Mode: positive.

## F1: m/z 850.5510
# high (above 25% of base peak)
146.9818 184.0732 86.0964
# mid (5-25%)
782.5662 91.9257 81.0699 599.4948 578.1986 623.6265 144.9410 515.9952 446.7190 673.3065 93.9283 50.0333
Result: No confident formula. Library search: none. Eluted at 144 s.

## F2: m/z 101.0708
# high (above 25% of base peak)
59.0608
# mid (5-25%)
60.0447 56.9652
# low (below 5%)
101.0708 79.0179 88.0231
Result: C4H9N2O+; most likely C4H8N2O as [M+H]+. No structure assigned. Likely class: Carboxylic acids and derivatives. Confidence 0.81. Eluted at 145 s.
Structure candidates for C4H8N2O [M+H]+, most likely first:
  N-(1-aminoethylidene)acetamide, CC(=O)N=C(C)N (0.10)
  N-(methyliminomethyl)acetamide, CN=CNC(C)=O (0.05)
  other (0.85)
Assigned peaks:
  m/z 101.0708 C4H9N2O+ (precursor)
  m/z 60.0447 C2H6NO+
  m/z 59.0608 C2H7N2+

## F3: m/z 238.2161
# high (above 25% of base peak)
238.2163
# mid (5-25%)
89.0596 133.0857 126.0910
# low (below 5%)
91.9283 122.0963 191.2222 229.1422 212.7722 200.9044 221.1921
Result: Tentative composition C15H28NO+. The call may need more than this one scan. Eluted at 145 s.

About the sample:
MS platform: Q Exactive
Sample metadata: method: Kinetex 2.6 um C18; run type: blank
Dataset: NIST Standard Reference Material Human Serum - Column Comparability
